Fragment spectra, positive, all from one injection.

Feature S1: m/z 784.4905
# Trace (up to 5%)
131.070 [C6H11O3+]
# Minor (5 to 20%)
177.112 [C8H17O4+ (*CCOCCOCCOCCO)]
# Major (20 to 50%)
87.044 [C4H7O2+]
# Dominant (over 50%)
89.060 [C4H9O2+ (*CCOCCO)], 133.086 [C6H13O3+ (*CCOCCOCCO)]
Result: [M+NH4]+ of C34H70O18, probably HO-PEG17-OH, OCCOCCOCCOCCOCCOCCOCCOCCOCCOCCOCCOCCOCCOCCOCCOCCOCCO. Estimated probability 0.87. Retention time: 179 s.
Ranked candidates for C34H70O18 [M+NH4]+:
  HO-PEG17-OH, OCCOCCOCCOCCOCCOCCOCCOCCOCCOCCOCCOCCOCCOCCOCCOCCOCCO 87%
  none of these 13%

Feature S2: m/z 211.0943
# Minor (5 to 20%)
107.086 [C8H11+], 137.096 [C9H13O+ (H3NaO3 lost)], 193.158, 81.070 [C6H9+], 123.080 [C8H11O+ (CH5NaO3 lost)], 151.112, 109.065 [C7H9O+]
# Major (20 to 50%)
95.086 [C7H11+], 175.148, 133.101, 119.086 [C9H11+ (H5NaO4 lost)]
# Dominant (over 50%)
211.094 [C9H16NaO4+ (precursor)], 109.101 [C8H13+], 135.117
Result: C9H16NaO4+; most likely C9H16O4 as [M+Na]+. No structure assigned. Estimated probability 0.84. Retention time: 175 s.
Ranked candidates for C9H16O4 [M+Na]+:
  Azelaic acid, O=C(O)CCCCCCCC(=O)O 11%
  4,6-dihydroxy-3,5,7-trimethyloxepan-2-one, CC1OC(=O)C(C)C(O)C(C)C1O 4%
  none of these 85%

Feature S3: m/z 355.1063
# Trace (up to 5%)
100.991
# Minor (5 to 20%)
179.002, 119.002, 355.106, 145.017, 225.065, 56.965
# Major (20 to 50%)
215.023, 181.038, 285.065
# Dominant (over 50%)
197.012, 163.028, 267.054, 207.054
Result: Reads as metal adduct ion. Estimated probability 0.88. Retention time: 185 s.

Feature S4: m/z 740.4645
# Trace (up to 5%)
131.070 [C6H11O3+]
# Minor (5 to 20%)
87.044 [C4H7O2+], 177.112 [C8H17O4+ (*CCOCCOCCOCCO)]
# Dominant (over 50%)
89.060 [C4H9O2+ (*CCOCCO)], 133.086 [C6H13O3+ (*CCOCCOCCO)]
Result: [M+NH4]+ of C32H66O17, probably HO-PEG16-OH, OCCOCCOCCOCCOCCOCCOCCOCCOCCOCCOCCOCCOCCOCCOCCOCCO. Estimated probability 0.84. Retention time: 177 s.
Ranked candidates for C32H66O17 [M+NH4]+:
  HO-PEG16-OH, OCCOCCOCCOCCOCCOCCOCCOCCOCCOCCOCCOCCOCCOCCOCCOCCO 84%
  none of these 16%

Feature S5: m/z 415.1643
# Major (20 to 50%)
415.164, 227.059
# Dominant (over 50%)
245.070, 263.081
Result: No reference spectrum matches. Candidate ion formulas, none certain: C17H27N4O6S+ (93% of fragment height). Retention time: 176 s.

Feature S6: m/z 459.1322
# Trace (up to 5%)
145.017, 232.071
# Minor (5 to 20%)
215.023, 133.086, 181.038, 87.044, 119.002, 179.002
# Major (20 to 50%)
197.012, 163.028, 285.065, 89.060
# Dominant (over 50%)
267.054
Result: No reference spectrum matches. Formula: undetermined. Small ions: 133.086 C6H13O3+, 89.060 C4H9O2+, 87.044 C4H7O2+. Commonly read as 89.060 (polyethylene glycol unit), though other structures fit. Retention time: 184 s.

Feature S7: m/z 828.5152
# Minor (5 to 20%)
177.112 [C8H17O4+ (*CCOCCOCCOCCO)], 131.070 [C6H11O3+]
# Major (20 to 50%)
87.044 [C4H7O2+]
# Dominant (over 50%)
89.060 [C4H9O2+ (*CCOCCO)], 133.086 [C6H13O3+ (*CCOCCOCCO)]
Result: [M+NH4]+ of C36H74O19, probably OCCOCCOCCOCCOCCOCCOCCOCCOCCOCCOCCOCCOCCOCCOCCOCCOCCOCCO. Class: Organooxygen compounds. Estimated probability 0.70. Retention time: 182 s.
Ranked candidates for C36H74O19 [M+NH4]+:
  OCCOCCOCCOCCOCCOCCOCCOCCOCCOCCOCCOCCOCCOCCOCCOCCOCCOCCO 70%
  none of these 30%

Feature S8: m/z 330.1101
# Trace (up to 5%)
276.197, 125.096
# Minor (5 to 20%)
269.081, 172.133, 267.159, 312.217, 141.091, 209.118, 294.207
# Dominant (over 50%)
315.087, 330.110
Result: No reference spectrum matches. Candidate ion formulas, none certain: C14H21NO6P+ (80% of fragment height). Small ions: 172.133 C9H18NO2+, 141.091 C8H13O2+. Retention time: 176 s.

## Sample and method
Species: Homo sapiens
MS platform: Q Exactive
Preparation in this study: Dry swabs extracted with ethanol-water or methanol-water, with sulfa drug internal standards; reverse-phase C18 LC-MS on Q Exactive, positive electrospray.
Treatment: bacteriophage therapy with antibiotics
Clinical group: Staphylococcus aureus device infection
Method: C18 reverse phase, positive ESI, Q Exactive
Extract: methanol-water (4:1)
Time: day 24
Material: saliva swab
Data set: Bacteriophage
